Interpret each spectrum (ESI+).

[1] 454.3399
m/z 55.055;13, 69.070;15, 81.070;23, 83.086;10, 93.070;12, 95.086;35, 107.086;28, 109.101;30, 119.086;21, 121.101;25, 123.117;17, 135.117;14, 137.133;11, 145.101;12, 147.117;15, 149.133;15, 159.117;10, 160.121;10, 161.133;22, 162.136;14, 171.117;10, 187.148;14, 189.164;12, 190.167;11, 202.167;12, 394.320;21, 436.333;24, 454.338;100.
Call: Neutral losses: C2H4O2 to 394.320. Small ions: 137.133 C10H17+, 119.086 C9H11+, 109.101 C8H13+, 107.086 C8H11+, 95.086 C7H11+, 93.070 C7H9+, 83.086 C6H11+, 81.070 C6H9+, 69.070 C5H9+. Retention 446 s.

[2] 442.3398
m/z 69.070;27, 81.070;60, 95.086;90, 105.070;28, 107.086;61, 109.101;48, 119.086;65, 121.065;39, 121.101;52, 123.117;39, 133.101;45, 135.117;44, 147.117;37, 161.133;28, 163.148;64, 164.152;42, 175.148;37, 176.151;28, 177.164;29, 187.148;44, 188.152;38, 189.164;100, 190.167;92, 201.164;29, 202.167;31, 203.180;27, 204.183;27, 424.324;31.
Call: Ion formula C29H45O3+; adduct and structure open. What was isolated is the M+1 isotope of that ion. Retention 465 s.

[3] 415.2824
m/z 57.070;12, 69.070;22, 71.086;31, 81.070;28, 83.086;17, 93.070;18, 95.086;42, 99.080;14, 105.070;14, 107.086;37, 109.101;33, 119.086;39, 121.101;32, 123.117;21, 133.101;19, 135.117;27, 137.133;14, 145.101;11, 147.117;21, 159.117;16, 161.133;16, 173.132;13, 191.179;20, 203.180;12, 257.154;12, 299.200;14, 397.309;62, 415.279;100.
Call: Small ions: 137.133 C10H17+, 119.086 C9H11+, 109.101 C8H13+, 107.086 C8H11+, 105.070 C8H9+, 99.080 C6H11O+, 95.086 C7H11+, 93.070 C7H9+, 83.086 C6H11+, 81.070 C6H9+, 71.086 C5H11+, 69.070 C5H9+, 57.070 C4H9+. Retention 452 s.

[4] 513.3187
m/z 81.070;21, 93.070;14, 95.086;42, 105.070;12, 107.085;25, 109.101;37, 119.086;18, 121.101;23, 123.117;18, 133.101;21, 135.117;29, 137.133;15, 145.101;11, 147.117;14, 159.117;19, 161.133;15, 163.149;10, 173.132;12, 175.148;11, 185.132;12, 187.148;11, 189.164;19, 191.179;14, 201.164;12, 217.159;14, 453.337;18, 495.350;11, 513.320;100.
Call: Likely formula C29H46O6 ([M+Na]+, ion C29H46NaO6+). Retention 462 s.
Possible structures for C29H46O6 [M+Na]+ (probability): C=C(C)C(CC(O)C(C)(O)C1CCC2C3=CC(=O)C4CC(O)C(O)CC4(C)C3CCC21C)C(C)O, p=0.11; none of these, p=0.89
Peak formulas, by exact mass: 81.070 C6H9+; 93.070 C7H9+; 95.086 C7H11+; 105.070 C8H9+; 107.085 C8H11+; 109.101 C8H13+; 119.086 C9H11+; 137.133 C10H17+; 163.149 C12H19+; 185.132 C14H17+; 189.164 C14H21+; 191.179 C14H23+; 201.164 C15H21+; 217.159 C15H21O+; 513.320 C29H46NaO6+ (precursor)

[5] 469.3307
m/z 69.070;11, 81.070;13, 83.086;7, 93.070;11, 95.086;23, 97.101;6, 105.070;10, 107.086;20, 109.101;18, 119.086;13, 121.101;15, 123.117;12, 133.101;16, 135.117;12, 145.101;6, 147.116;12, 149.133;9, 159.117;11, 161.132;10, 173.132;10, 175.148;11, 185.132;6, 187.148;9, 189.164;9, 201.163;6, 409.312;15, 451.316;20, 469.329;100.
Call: Likely formula C30H44O4 ([M+H]+, ion C30H45O4+). Likely class: Prenol lipids. Retention 443 s.
Peak formulas, by exact mass: 69.070 C5H9+; 81.070 C6H9+; 83.086 C6H11+; 93.070 C7H9+; 95.086 C7H11+; 97.101 C7H13+; 105.070 C8H9+; 107.086 C8H11+; 109.101 C8H13+; 119.086 C9H11+; 185.132 C14H17+; 189.164 C14H21+; 201.163 C15H21+; 409.312 C28H41O2+ (loss of C2H4O2); 469.329 C30H45O4+ (precursor)

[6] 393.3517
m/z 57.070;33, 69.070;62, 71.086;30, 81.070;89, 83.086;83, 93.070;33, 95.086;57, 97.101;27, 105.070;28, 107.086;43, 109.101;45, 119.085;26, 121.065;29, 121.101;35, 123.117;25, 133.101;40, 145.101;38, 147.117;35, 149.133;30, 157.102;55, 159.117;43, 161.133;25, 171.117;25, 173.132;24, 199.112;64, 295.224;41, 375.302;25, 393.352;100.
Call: Tentative composition C29H45+. Retention 454 s.
Possible structures (probability): 7alpha-Hydroxystigmasterol, CCC(C=CC(C)C1CCC2C3C(O)C=C4CC(O)CCC4(C)C3CCC12C)C(C)C as [M+H-2H2O]+, p=0.08; CCC(C=CC(C)C1CCC2C3C=CC4=CC=CCC4(C)C3CCC12C)C(C)C as [M+H]+, p=0.05; CCC(C=CC(C)C1CCC2C3CC=C4CC(O)CC(O)C4(C)C3CCC12C)C(C)C as [M+H-2H2O]+, p=0.05; none of these, p=0.82
Peak formulas, by exact mass: 57.070 C4H9+; 69.070 C5H9+; 71.086 C5H11+; 81.070 C6H9+; 83.086 C6H11+; 93.070 C7H9+; 95.086 C7H11+; 97.101 C7H13+; 105.070 C8H9+; 107.086 C8H11+; 109.101 C8H13+; 119.085 C9H11+; 393.352 C29H45+ (precursor)

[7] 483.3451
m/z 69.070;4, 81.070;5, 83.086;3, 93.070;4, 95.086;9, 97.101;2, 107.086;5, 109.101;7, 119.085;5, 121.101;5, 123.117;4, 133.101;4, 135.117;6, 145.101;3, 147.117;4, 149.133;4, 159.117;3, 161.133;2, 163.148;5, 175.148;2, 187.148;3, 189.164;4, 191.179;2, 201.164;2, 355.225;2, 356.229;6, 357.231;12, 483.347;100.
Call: Small ions: 163.148 C12H19+, 119.085 C9H11+, 109.101 C8H13+, 107.086 C8H11+, 97.101 C7H13+, 95.086 C7H11+, 93.070 C7H9+, 83.086 C6H11+, 81.070 C6H9+, 69.070 C5H9+. Retention 468 s.

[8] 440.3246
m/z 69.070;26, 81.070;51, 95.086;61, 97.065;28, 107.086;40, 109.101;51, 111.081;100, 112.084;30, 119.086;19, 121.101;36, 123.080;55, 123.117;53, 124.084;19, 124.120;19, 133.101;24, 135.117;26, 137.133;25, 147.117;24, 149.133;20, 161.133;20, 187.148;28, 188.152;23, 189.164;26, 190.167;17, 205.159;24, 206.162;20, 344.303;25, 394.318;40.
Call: Tentative composition C29H43O3+. What was isolated is the M+1 isotope of that ion. Retention 449 s.

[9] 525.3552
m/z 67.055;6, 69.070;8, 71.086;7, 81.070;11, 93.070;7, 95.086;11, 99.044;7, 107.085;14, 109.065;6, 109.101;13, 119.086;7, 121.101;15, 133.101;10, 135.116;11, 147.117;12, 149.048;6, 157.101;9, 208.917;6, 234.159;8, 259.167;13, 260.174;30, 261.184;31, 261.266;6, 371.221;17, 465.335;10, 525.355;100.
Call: Tentative composition C31H50NaO5+. Retention 464 s.
Peak formulas, by exact mass: 67.055 C5H7+; 69.070 C5H9+; 71.086 C5H11+; 81.070 C6H9+; 93.070 C7H9+; 95.086 C7H11+; 99.044 C5H7O2+; 107.085 C8H11+; 109.065 C7H9O+; 109.101 C8H13+; 119.086 C9H11+; 259.167 C15H24NaO2+; 371.221 C21H32NaO4+; 465.335 C29H46NaO3+ (loss of C2H4O2); 525.355 C31H50NaO5+ (precursor)

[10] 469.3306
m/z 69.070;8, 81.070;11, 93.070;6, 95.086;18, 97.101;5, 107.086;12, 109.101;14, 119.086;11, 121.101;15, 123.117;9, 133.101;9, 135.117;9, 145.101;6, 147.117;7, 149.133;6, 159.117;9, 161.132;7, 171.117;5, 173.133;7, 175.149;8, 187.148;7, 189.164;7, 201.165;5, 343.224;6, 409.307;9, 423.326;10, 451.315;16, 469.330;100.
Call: Likely formula C30H44O4 ([M+H]+, ion C30H45O4+). Likely class: Prenol lipids. Retention 466 s.
Peak formulas, by exact mass: 69.070 C5H9+; 81.070 C6H9+; 93.070 C7H9+; 95.086 C7H11+; 97.101 C7H13+; 107.086 C8H11+; 109.101 C8H13+; 119.086 C9H11+; 189.164 C14H21+; 201.165 C15H21+; 423.326 C29H43O2+ (loss of CH2O2); 469.330 C30H45O4+ (precursor)

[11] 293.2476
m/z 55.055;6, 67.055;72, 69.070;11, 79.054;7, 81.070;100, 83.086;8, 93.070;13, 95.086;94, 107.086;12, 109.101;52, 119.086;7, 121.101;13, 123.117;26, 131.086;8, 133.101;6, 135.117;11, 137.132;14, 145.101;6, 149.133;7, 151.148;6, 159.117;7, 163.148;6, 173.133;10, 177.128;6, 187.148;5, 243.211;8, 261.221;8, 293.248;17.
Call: Tentatively the lipid FA 18:3 methyl ester (C19H32O2, [M+H]+). Retention 438 s.
Peak formulas, by exact mass: 55.055 C4H7+; 67.055 C5H7+; 69.070 C5H9+; 79.054 C6H7+; 81.070 C6H9+; 83.086 C6H11+; 93.070 C7H9+; 95.086 C7H11+; 107.086 C8H11+; 109.101 C8H13+; 119.086 C9H11+; 137.132 C10H17+; 151.148 C11H19+; 163.148 C12H19+; 177.128 C12H17O+; 243.211 C18H27+ (loss of CH6O2); 261.221 C18H29O+ (loss of CH4O); 293.248 C19H33O2+ (precursor)

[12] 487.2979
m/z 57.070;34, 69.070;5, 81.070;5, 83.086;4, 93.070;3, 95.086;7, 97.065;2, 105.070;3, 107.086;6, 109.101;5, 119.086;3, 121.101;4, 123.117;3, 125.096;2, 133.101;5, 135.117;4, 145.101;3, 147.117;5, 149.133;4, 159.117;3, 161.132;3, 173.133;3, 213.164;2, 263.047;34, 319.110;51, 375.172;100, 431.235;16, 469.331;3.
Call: Tentative composition C29H44O4P+. Retention 434 s.
Possible structures for C29H43O4P [M+H]+ (probability): CC(C)(C)c1cc2c(c(C(C)(C)C)c1)OP(=O)(O)Oc1c(cc(C(C)(C)C)cc1C(C)(C)C)C2, p=0.30; COP1(=O)Oc2c(cc(C(C)(C)C)cc2C(C)(C)C)-c2cc(C(C)(C)C)cc(C(C)(C)C)c2O1, p=0.05; CC(C)(C)c1ccc2c(C(C)(C)C)c1Cc1c(C(C)(C)C)ccc(c1C(C)(C)C)OP(=O)(O)O2, p=0.04; CC(C)(C)c1cc(C(C)(C)C)c2cc1Cc1cc(c(C(C)(C)C)cc1C(C)(C)C)OP(=O)(O)O2, p=0.04; none of these, p=0.57
Peak formulas, by exact mass: 57.070 C4H9+; 69.070 C5H9+; 81.070 C6H9+; 83.086 C6H11+; 95.086 C7H11+; 107.086 C8H11+; 109.101 C8H13+; 263.047 C13H12O4P+; 319.110 C17H20O4P+; 375.172 C21H28O4P+; 431.235 C25H36O4P+ (loss of C4H8)

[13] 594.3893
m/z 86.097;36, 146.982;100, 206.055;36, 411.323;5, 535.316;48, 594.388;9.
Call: Likely formula C31H58NO6P ([M+Na]+, ion C31H58NNaO6P+). Retention 433 s.
Peak formulas, by exact mass: 86.097 C5H12N+; 146.982 C2H5NaO4P+; 206.055 C5H14NNaO4P+; 535.316 C28H49NaO6P+ (loss of C3H9N); 594.388 C31H58NNaO6P+ (precursor)

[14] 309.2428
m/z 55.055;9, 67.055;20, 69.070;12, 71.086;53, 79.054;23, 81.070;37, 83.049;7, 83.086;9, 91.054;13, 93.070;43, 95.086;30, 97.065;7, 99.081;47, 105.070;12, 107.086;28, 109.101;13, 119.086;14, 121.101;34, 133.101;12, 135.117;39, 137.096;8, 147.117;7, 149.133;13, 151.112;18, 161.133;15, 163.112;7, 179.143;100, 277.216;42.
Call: Tentatively the lipid FA 18:3;O methyl ester (C19H32O3, [M+H]+). Retention 450 s.
Peak formulas, by exact mass: 55.055 C4H7+; 67.055 C5H7+; 69.070 C5H9+; 71.086 C5H11+; 79.054 C6H7+; 81.070 C6H9+; 83.049 C5H7O+; 83.086 C6H11+; 91.054 C7H7+; 93.070 C7H9+; 95.086 C7H11+; 97.065 C6H9O+; 99.081 C6H11O+; 105.070 C8H9+; 107.086 C8H11+; 109.101 C8H13+; 119.086 C9H11+; 137.096 C9H13O+; 151.112 C10H15O+; 163.112 C11H15O+; 179.143 C12H19O+; 277.216 C18H29O2+ (loss of CH4O)

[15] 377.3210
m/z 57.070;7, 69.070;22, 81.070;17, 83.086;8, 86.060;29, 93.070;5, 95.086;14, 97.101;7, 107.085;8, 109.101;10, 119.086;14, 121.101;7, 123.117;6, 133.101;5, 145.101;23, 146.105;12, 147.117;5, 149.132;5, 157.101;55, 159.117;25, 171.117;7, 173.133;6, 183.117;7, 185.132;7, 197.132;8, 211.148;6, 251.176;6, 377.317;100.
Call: Small ions: 119.086 C9H11+, 109.101 C8H13+, 107.085 C8H11+, 97.101 C7H13+, 95.086 C7H11+, 93.070 C7H9+, 86.060 C4H8NO+, 83.086 C6H11+, 81.070 C6H9+, 69.070 C5H9+, 57.070 C4H9+. Retention 442 s.

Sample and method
Source given for the study: environmental samples
Acquired on: Q Exactive
Study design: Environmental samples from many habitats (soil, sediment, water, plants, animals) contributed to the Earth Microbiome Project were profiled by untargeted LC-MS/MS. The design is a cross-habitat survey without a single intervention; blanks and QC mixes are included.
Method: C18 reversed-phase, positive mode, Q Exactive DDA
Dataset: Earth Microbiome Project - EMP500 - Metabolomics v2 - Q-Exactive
